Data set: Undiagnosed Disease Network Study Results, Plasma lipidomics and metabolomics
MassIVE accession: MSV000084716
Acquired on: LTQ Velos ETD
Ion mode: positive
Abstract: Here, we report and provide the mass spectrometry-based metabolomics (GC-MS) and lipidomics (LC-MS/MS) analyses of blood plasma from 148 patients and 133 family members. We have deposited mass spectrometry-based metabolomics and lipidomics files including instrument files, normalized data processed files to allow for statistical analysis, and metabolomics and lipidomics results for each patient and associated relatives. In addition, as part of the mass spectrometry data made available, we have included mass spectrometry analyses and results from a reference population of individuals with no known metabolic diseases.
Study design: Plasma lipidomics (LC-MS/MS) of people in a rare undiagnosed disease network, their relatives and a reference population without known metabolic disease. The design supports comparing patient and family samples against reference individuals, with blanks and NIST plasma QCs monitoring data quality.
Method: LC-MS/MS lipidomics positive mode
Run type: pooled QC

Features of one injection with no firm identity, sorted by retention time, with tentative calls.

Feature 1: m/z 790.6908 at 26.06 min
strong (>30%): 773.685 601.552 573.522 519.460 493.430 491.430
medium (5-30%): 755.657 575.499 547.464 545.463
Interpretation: Composition C49H92NO6+; not identified further. This scan alone may not settle the call.

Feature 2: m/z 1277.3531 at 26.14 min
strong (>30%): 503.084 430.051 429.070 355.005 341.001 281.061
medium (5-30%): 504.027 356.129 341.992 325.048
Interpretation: Likely siloxane background ion. This scan alone may not settle the call.

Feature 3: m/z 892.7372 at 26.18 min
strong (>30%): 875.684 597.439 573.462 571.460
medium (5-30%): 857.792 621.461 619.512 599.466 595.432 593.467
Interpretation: Ion formula probably C57H98NO6+.

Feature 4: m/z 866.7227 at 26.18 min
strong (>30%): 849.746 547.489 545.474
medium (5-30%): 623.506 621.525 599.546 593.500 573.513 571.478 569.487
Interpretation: Composition C55H96NO6+; not identified further.

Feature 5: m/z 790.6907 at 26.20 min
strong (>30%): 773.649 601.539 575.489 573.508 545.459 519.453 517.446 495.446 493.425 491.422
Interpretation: Composition C49H92NO6+; not identified further.

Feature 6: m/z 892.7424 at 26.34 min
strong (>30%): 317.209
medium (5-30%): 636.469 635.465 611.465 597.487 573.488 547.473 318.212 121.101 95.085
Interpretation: Small ions: 121.101 C9H13+, 95.085 C7H11+. No confident formula. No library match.

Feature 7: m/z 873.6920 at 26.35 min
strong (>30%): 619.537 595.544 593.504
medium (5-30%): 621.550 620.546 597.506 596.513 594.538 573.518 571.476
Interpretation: C55H94NaO6+; most likely C55H94O6 as [M+Na]+. No structure assigned. Likely class: Glycerolipids. This scan alone may not settle the call.
Peak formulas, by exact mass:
  594.538 C41H70O2+•
  597.506 C34H70NaO6+

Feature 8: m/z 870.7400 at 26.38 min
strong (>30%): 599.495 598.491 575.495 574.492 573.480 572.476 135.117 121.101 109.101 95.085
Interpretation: Ion formula probably C55H98NO6+. The selected precursor is its M+2 isotope peak.

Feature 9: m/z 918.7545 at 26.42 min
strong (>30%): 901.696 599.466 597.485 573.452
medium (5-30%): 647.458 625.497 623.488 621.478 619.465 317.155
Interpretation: Ion formula probably C59H100NO6+.

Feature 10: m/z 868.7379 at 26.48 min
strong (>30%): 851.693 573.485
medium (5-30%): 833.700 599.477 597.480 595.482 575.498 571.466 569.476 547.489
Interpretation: Composition C55H98NO6+; not identified further.

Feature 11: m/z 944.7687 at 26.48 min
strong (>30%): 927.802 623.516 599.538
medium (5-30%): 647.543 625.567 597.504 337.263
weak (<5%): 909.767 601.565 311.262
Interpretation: Ion formula probably C61H102NO6+.

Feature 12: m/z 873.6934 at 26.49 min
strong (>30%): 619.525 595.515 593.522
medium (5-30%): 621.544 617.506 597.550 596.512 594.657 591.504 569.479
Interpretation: Composition C55H94NaO6+; not identified further. This scan alone may not settle the call.

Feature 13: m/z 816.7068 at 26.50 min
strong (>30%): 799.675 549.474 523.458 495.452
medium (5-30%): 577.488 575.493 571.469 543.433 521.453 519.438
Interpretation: Composition C51H94NO6+; not identified further.

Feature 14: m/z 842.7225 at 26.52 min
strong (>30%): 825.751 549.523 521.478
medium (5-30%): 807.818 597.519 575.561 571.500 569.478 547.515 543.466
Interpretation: Ion formula probably C53H96NO6+.

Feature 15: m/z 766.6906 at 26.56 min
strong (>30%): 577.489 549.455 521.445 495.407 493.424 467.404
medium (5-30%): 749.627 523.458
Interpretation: Composition C47H92NO6+; not identified further. This scan alone may not settle the call.
